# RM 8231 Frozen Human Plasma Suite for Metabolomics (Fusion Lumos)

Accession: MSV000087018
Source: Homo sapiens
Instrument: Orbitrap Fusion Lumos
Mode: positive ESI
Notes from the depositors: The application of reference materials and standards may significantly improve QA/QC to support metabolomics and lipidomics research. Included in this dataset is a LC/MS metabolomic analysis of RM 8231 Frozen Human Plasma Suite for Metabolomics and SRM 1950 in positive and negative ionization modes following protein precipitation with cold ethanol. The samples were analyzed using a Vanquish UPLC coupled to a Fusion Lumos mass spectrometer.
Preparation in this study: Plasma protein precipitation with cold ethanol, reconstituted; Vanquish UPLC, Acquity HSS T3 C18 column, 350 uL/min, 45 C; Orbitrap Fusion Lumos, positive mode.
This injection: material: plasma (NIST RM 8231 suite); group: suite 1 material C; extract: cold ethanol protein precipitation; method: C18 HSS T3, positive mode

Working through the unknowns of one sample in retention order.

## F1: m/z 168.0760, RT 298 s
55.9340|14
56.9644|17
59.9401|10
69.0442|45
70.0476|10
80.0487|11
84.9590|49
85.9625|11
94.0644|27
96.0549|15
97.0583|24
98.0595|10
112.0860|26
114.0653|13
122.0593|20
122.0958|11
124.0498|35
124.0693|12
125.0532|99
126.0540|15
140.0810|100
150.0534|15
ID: Best ion formula, uncertain: C7H10N3O2+.

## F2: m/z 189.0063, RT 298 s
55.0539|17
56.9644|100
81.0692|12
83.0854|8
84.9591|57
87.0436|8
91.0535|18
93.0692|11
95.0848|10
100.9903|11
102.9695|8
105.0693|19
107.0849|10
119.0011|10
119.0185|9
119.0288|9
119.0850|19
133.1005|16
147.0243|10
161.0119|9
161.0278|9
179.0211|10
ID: Neutral losses: C5H8O4 to 56.9644.

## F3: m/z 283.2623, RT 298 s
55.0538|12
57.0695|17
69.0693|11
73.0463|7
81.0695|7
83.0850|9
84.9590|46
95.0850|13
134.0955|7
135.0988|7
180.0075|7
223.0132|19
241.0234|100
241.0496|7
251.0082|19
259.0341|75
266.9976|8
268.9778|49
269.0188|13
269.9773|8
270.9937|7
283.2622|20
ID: The ion is C18H35O2+. A better scan would help confirm this. Some main peaks are unassigned, so the spectrum may be mixed.

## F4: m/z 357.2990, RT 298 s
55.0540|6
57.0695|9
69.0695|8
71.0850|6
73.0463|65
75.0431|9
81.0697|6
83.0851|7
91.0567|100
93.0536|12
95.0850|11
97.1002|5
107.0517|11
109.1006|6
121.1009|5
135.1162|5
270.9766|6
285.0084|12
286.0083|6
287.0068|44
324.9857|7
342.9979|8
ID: Best ion formula, uncertain: C21H41O4+. Some main peaks are unassigned, so the spectrum may be mixed.

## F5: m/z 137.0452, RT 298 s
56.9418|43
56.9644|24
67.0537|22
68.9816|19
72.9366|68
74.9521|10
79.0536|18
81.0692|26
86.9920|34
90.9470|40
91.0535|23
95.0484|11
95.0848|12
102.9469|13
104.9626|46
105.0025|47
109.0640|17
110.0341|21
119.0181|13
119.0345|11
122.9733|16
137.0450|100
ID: The ion is C5H5N4O+. Some main peaks are unassigned, so the spectrum may be mixed.

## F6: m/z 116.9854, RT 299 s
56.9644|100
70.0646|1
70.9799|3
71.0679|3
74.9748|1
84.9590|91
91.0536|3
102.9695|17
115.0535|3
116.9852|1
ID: Likely inorganic or metal-containing ion.

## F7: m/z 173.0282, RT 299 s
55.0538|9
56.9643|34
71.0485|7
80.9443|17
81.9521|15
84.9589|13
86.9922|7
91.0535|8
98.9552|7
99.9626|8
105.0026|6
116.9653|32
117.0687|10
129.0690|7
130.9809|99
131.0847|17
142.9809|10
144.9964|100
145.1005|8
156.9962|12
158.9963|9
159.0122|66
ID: Likely inorganic or metal-containing ion. A better scan would help confirm this.

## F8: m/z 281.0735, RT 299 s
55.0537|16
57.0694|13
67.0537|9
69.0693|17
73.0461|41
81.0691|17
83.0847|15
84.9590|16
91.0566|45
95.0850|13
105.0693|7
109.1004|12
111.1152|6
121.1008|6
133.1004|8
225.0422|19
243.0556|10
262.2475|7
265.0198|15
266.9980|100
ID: Likely siloxane background ion.
